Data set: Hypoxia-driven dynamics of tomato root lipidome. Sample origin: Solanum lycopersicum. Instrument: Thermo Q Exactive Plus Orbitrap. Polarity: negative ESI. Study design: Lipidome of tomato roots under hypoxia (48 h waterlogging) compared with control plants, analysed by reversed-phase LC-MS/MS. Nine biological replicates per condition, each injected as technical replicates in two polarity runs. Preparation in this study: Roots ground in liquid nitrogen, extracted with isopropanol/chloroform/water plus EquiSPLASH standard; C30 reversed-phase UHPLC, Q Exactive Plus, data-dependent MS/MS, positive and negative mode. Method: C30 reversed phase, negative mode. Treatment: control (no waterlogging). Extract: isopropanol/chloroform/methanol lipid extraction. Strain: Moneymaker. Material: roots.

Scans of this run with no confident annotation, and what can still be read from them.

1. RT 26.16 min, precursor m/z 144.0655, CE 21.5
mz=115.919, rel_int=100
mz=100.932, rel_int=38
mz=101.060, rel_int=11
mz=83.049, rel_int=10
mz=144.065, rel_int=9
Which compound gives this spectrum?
Reads as inorganic or metal-containing ion. Confidence 0.80.

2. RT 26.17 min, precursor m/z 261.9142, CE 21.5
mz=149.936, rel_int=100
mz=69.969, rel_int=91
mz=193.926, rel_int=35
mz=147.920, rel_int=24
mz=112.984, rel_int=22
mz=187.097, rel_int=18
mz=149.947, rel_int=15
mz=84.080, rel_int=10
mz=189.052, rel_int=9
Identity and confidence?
Reads as inorganic or metal-containing ion. Confidence 0.80.

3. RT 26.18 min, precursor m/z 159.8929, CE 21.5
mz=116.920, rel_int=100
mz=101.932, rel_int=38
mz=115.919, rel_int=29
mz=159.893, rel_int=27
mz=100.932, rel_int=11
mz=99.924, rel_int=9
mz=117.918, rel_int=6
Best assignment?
Reads as inorganic or metal-containing ion. Confidence 0.80. The spectrum may be mixed.

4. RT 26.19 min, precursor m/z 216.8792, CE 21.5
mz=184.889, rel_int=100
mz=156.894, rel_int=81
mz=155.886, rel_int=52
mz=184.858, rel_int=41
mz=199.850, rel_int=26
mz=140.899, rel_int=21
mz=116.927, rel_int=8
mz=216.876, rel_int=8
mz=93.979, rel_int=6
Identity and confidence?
Reads as inorganic or metal-containing ion. Confidence 0.80.

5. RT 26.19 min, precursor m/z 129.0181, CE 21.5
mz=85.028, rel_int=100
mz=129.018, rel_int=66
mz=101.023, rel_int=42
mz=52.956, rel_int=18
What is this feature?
Reads as inorganic or metal-containing ion. This scan alone may not settle the call. Confidence 0.78. The spectrum may be mixed.

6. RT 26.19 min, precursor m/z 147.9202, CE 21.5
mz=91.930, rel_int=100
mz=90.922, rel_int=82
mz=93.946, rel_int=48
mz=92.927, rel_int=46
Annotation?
Reads as inorganic or metal-containing ion. Confidence 0.80.

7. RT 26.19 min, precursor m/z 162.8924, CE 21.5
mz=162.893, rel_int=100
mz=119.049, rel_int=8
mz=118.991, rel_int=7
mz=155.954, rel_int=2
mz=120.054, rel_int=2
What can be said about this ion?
Reads as inorganic or metal-containing ion. This scan alone may not settle the call. Confidence 0.78. The spectrum may be mixed.

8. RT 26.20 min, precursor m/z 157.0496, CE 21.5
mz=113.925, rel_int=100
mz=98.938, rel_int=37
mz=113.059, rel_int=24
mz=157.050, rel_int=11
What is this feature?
Reads as inorganic or metal-containing ion. Confidence 0.80. The spectrum may be mixed.

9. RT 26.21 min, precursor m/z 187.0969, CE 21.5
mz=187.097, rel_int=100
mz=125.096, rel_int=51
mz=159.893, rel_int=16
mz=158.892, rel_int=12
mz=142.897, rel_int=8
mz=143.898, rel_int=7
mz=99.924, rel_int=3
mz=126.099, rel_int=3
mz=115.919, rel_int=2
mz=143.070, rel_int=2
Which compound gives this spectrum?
Reads as inorganic or metal-containing ion. This scan alone may not settle the call. Confidence 0.78.

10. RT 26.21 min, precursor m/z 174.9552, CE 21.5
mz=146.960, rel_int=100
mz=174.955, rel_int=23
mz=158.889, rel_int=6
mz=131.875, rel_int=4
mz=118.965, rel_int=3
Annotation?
Reads as inorganic or metal-containing ion. Confidence 0.80.

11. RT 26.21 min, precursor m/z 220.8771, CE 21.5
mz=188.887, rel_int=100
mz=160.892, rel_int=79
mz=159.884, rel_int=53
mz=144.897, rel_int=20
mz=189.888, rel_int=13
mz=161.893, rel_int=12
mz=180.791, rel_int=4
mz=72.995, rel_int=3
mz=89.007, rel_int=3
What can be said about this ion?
Reads as inorganic or metal-containing ion. Confidence 0.80.

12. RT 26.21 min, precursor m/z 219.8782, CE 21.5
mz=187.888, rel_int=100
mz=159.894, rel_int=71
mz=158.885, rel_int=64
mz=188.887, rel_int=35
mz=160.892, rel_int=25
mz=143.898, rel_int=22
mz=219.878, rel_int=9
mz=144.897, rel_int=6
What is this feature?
Reads as inorganic or metal-containing ion. Confidence 0.80.

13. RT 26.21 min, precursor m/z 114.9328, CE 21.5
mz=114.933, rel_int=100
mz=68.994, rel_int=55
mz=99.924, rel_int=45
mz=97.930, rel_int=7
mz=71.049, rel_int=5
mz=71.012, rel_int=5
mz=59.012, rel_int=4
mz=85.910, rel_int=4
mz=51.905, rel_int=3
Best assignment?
Reads as inorganic or metal-containing ion. This scan alone may not settle the call. Confidence 0.78. The spectrum may be mixed.

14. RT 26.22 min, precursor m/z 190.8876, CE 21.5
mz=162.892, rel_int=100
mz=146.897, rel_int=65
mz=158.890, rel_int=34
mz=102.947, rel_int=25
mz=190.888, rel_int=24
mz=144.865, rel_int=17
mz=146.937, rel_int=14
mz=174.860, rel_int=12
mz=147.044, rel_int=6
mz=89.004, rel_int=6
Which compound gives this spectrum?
Reads as inorganic or metal-containing ion. Confidence 0.80. The spectrum may be mixed.

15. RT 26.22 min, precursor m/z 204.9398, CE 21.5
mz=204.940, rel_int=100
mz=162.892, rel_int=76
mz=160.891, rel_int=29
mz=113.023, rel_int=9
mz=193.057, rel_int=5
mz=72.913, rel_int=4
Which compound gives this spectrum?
Reads as inorganic or metal-containing ion. Confidence 0.80.

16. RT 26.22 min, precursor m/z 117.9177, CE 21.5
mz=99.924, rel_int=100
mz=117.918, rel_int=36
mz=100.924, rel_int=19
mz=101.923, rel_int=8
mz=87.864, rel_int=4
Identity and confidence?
Reads as inorganic or metal-containing ion. This scan alone may not settle the call. Confidence 0.78. The spectrum may be mixed.

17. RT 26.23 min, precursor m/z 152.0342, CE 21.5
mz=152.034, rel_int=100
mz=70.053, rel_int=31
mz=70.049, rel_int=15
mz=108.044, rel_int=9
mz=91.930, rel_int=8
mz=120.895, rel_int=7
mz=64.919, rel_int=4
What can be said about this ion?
Reads as inorganic or metal-containing ion. This scan alone may not settle the call. Confidence 0.78.

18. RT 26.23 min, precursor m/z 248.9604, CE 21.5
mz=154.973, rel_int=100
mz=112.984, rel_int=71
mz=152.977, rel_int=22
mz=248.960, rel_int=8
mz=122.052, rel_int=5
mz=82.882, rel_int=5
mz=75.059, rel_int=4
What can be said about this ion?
Reads as inorganic or metal-containing ion. Confidence 0.80.

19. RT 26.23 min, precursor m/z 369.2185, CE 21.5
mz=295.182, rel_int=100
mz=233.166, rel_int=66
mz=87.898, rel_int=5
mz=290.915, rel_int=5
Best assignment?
Ion formula probably C22H29N2O3-. Confidence 0.77.
Peak formulas, by exact mass: 295.182 = C19H23N2O-; 233.166 = C14H21N2O-

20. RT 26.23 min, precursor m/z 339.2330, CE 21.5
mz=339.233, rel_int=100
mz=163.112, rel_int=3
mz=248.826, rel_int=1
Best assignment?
[M-H]- of C23H32O2, probably 2,2`-Methylenebis(6-tert-butyl-p-cresol), Cc1cc(Cc2cc(C)cc(C(C)(C)C)c2O)c(O)c(C(C)(C)C)c1.

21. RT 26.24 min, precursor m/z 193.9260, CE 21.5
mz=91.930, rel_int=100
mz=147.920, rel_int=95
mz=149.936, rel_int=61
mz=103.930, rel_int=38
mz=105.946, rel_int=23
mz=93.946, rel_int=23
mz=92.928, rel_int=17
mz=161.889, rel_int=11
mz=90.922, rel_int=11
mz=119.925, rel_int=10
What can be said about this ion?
Reads as inorganic or metal-containing ion. Confidence 0.80.

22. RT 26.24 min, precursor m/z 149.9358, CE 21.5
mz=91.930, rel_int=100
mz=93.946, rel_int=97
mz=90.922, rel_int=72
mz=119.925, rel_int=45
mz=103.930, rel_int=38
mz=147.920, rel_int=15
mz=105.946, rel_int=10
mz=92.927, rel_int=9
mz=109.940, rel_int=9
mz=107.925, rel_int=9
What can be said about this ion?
Reads as inorganic or metal-containing ion. Confidence 0.80.

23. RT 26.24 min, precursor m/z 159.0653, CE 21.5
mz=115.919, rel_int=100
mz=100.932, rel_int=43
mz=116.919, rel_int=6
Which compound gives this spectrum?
Reads as inorganic or metal-containing ion. Confidence 0.80. The spectrum may be mixed.

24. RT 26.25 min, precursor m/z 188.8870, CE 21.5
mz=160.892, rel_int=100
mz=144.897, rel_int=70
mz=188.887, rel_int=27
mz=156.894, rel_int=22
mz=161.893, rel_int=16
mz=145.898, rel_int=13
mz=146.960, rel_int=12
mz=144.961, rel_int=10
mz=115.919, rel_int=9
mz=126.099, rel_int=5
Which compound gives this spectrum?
Reads as inorganic or metal-containing ion. Confidence 0.80.

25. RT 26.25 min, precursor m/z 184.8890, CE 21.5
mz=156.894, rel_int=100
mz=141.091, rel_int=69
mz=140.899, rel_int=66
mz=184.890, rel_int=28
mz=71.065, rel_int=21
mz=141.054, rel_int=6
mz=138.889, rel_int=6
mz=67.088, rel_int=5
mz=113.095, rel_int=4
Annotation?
Reads as inorganic or metal-containing ion. This scan alone may not settle the call. Confidence 0.78. The spectrum may be mixed.

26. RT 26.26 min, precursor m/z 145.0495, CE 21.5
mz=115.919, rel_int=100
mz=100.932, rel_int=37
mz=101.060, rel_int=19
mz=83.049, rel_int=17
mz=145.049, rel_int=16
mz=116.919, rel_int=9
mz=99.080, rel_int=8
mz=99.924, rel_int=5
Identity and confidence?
Reads as inorganic or metal-containing ion. Confidence 0.80. The spectrum may be mixed.

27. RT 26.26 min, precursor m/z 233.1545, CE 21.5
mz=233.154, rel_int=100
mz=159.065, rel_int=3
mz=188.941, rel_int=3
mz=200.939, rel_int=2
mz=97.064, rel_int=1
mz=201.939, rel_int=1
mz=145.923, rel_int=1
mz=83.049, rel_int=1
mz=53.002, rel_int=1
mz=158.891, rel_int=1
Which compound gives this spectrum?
Reads as inorganic or metal-containing ion. This scan alone may not settle the call. Confidence 0.78.

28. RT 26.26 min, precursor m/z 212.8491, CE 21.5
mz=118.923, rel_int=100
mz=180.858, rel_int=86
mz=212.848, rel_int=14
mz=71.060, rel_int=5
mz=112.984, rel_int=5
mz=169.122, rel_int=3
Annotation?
Reads as inorganic or metal-containing ion. Confidence 0.80. The spectrum may be mixed.

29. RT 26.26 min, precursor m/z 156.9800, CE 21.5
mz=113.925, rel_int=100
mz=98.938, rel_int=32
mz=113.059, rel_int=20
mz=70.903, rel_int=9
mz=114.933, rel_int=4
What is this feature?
Reads as inorganic or metal-containing ion. Confidence 0.80. The spectrum may be mixed.

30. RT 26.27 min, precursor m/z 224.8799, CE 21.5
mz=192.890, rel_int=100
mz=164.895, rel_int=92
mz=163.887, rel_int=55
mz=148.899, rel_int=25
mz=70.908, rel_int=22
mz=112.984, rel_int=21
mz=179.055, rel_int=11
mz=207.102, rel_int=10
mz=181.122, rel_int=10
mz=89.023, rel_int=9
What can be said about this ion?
Reads as inorganic or metal-containing ion. Confidence 0.80.
